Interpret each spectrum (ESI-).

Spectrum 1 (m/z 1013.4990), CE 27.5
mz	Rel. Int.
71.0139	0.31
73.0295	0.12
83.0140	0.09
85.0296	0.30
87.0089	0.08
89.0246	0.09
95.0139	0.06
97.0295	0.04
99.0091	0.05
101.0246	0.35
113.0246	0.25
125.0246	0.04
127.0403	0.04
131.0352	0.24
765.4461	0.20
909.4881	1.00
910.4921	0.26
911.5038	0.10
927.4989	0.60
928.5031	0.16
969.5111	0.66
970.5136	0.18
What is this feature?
Neutral losses: CO2 to 969.5111, C3H2O3 to 927.4989. Small ions: 131.0352 C5H7O4-, 113.0246 C5H5O3-, 101.0246 C4H5O3-, 85.0296 C4H5O2-, 71.0139 C3H3O2-. Commonly read as 113.0246 (hexuronic acid or hexose fragment), though other structures fit.

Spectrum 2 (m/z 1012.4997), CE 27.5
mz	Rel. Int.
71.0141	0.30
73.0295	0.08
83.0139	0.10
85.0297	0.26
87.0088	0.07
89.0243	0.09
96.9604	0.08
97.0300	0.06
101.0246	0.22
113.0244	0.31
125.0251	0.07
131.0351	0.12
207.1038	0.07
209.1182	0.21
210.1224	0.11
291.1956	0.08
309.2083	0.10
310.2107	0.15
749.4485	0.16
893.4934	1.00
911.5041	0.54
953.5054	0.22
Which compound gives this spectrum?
Small ions: 131.0351 C5H7O4-, 113.0244 C5H5O3-, 101.0246 C4H5O3-, 85.0297 C4H5O2-, 71.0141 C3H3O2-. Commonly read as 113.0244 (hexuronic acid or hexose fragment), though other structures fit.

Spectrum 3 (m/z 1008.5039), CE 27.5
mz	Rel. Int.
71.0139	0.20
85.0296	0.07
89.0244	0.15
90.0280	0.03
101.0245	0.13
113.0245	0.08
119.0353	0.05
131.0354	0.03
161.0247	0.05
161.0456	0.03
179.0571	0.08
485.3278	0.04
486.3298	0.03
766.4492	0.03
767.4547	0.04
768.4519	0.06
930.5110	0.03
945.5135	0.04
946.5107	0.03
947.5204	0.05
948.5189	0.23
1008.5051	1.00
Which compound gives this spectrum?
Small ions: 113.0245 C5H5O3-, 101.0245 C4H5O3-, 89.0244 C3H5O3-, 85.0296 C4H5O2-, 71.0139 C3H3O2-. Commonly read as 113.0245 (hexuronic acid or hexose fragment), 89.0244 (lactate), though other structures fit.

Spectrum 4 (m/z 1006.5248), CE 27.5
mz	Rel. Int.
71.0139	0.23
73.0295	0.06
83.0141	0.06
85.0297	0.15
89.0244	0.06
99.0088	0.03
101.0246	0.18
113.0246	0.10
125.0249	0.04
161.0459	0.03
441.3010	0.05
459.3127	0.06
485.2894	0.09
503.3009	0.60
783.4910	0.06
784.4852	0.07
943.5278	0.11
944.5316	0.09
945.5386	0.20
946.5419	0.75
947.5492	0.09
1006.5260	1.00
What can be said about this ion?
Small ions: 113.0246 C5H5O3-, 101.0246 C4H5O3-, 85.0297 C4H5O2-, 73.0295 C3H5O2-, 71.0139 C3H3O2-.

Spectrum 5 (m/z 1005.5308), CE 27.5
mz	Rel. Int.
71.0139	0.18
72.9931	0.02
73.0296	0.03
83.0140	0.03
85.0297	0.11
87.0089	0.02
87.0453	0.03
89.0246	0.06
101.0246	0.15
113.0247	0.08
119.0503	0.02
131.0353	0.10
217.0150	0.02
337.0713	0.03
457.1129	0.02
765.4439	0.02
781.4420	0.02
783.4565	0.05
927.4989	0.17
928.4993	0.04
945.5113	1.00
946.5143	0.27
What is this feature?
Neutral losses: C2H4O2 to 945.5113. Small ions: 131.0353 C5H7O4-, 113.0247 C5H5O3-, 101.0246 C4H5O3-, 85.0297 C4H5O2-, 71.0139 C3H3O2-.

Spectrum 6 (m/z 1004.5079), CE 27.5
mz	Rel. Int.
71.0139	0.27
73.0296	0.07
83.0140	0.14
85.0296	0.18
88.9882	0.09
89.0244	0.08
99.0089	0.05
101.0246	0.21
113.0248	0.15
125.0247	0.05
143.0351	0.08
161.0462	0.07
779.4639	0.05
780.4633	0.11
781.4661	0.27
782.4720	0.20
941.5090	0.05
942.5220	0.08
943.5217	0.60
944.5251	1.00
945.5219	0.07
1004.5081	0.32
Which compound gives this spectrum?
Small ions: 113.0248 C5H5O3-, 101.0246 C4H5O3-, 85.0296 C4H5O2-, 83.0140 C4H3O2-, 71.0139 C3H3O2-. Commonly read as 113.0248 (hexuronic acid or hexose fragment), though other structures fit.

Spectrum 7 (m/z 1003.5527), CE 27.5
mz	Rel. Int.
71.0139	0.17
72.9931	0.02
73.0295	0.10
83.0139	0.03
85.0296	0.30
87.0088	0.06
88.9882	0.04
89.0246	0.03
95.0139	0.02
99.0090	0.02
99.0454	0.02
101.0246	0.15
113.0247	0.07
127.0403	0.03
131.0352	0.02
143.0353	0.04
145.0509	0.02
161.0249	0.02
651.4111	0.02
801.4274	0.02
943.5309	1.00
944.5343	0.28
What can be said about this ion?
Small ions: 113.0247 C5H5O3-, 101.0246 C4H5O3-, 85.0296 C4H5O2-, 73.0295 C3H5O2-, 71.0139 C3H3O2-.

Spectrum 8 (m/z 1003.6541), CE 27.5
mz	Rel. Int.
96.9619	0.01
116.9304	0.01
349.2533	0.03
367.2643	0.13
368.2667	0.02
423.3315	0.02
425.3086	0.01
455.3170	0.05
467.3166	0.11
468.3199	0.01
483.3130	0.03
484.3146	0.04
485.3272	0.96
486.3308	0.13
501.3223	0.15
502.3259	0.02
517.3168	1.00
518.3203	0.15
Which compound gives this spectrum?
Best ion formula, uncertain: C60H91O12-. (p = 0.78).

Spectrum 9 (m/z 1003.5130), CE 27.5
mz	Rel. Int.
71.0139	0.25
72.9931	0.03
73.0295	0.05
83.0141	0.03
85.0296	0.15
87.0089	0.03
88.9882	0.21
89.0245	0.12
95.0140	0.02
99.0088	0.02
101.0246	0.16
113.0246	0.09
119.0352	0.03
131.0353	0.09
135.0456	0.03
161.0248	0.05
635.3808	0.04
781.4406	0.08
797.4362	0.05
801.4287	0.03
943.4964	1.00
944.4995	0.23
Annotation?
Neutral losses: C2H4O2 to 943.4964. C49H79O21-; most likely C47H76O19 as [M+CH3COO]-. No structure assigned.

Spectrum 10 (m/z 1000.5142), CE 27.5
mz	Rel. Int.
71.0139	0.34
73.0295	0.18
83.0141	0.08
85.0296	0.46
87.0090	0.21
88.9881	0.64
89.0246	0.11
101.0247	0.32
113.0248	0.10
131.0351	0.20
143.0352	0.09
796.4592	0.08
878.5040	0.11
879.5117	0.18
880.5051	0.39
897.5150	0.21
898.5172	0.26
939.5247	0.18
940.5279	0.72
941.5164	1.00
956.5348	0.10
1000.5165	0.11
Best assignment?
Small ions: 131.0351 C5H7O4-, 101.0247 C4H5O3-, 87.0090 C3H3O3-, 85.0296 C4H5O2-, 71.0139 C3H3O2-.

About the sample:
Study organism: Ziziphus jujuba
Mass spectrometer: Q Exactive
Data set: Reference metabolome of Ziziphus jujuba, several tissues, redundant spectra removed
